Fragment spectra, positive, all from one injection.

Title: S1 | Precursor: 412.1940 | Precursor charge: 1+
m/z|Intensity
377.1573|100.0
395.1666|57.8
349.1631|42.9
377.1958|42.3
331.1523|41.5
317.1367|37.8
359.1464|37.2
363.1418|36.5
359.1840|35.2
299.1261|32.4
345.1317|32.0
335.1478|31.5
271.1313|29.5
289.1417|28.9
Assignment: No annotation. Eluted at 391 s.

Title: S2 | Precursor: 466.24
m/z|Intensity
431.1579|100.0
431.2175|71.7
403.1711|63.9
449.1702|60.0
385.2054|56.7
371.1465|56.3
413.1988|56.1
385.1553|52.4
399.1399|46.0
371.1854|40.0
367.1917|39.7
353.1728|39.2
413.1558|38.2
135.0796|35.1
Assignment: Fragments with one fitting formula: 135.0796 C9H11O+. Eluted at 391 s.

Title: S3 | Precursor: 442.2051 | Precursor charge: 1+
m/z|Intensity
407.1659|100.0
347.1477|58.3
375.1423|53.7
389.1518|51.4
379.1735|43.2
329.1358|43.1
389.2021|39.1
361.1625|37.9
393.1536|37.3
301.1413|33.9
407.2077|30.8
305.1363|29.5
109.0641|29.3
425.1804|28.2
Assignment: Fragments with one fitting formula: 109.0641 C7H9O+. Eluted at 392 s.

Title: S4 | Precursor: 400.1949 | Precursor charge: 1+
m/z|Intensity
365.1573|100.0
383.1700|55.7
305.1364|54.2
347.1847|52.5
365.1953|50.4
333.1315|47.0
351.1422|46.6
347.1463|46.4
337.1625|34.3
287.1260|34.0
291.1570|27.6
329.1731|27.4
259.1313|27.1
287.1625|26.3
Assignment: Unknown. Eluted at 394 s.

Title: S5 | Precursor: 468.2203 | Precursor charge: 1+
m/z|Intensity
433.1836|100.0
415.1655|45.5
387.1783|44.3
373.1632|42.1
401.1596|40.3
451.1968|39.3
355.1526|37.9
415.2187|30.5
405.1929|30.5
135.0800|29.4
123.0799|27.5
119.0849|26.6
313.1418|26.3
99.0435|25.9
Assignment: Fragments with one fitting formula: 135.0800 C9H11O+, 123.0799 C8H11O+, 119.0849 C9H11+, 99.0435 C5H7O2+. Eluted at 396 s.

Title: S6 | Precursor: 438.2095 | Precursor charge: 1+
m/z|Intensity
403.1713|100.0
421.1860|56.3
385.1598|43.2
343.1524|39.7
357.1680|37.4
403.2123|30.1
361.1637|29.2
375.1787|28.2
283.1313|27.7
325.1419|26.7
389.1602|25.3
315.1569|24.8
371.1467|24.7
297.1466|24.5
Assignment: No confident match or formula. Eluted at 396 s.

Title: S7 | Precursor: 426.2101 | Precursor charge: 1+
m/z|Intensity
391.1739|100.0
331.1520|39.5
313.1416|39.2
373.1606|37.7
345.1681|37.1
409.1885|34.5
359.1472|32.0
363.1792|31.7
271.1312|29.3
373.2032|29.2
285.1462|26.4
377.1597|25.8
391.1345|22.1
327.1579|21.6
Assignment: Not annotated. Eluted at 397 s.

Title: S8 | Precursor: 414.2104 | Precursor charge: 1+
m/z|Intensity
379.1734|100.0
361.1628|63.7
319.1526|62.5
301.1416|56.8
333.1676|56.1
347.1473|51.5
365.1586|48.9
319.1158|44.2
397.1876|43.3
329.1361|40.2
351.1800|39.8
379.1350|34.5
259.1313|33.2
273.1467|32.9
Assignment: No confident match or formula. Eluted at 399 s.

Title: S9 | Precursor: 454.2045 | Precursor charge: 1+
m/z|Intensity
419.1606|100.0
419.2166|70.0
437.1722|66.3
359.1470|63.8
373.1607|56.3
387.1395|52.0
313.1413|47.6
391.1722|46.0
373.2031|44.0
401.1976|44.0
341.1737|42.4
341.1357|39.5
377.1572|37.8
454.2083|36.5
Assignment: Unassigned. Eluted at 401 s.

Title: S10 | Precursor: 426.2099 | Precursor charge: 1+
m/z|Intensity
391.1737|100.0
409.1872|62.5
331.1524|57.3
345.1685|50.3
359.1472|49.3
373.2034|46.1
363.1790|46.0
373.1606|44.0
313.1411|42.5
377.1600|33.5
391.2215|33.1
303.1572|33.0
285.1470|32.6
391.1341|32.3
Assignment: No confident match or formula. Eluted at 402 s.

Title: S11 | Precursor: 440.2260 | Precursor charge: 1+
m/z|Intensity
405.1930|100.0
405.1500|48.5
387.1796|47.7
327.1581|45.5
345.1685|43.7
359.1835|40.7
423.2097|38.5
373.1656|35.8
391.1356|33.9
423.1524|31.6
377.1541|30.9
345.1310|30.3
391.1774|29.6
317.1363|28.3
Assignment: No annotation. Eluted at 402 s.

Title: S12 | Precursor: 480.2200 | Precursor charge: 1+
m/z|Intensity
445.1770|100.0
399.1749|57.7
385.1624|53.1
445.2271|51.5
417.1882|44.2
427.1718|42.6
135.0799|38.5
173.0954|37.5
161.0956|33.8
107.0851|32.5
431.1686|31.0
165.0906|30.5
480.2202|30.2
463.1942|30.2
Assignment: Fragments with one fitting formula: 135.0799 C9H11O+, 107.0851 C8H11+. Eluted at 404 s.

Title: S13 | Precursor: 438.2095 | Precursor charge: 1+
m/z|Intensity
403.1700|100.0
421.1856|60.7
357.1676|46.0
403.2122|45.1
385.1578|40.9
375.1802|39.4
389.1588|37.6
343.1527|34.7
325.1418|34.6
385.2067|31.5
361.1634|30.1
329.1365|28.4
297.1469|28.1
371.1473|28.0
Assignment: Unknown. Eluted at 404 s.

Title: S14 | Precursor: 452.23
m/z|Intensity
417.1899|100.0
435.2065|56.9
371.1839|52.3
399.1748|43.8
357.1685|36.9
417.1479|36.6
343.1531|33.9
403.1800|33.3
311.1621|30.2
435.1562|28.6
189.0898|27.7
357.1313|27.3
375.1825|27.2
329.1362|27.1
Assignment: Not annotated. Eluted at 408 s.

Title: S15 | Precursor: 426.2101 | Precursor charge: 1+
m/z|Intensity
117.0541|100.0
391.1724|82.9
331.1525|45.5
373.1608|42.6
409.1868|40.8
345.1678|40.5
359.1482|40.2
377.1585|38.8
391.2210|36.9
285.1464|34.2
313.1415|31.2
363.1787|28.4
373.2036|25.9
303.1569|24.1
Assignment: Fragments with one fitting formula: 117.0541 C5H9O3+. Eluted at 408 s.

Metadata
Source given for the study: environmental samples
Acquired on: Q Exactive
Study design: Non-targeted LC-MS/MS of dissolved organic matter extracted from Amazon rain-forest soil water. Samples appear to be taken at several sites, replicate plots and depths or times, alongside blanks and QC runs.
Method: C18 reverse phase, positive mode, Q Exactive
Extract: solid phase extraction (PPL), methanol
Setting: Amazon rain-forest soil
Material: soil dissolved organic matter
Project: Soil DOM
Tags: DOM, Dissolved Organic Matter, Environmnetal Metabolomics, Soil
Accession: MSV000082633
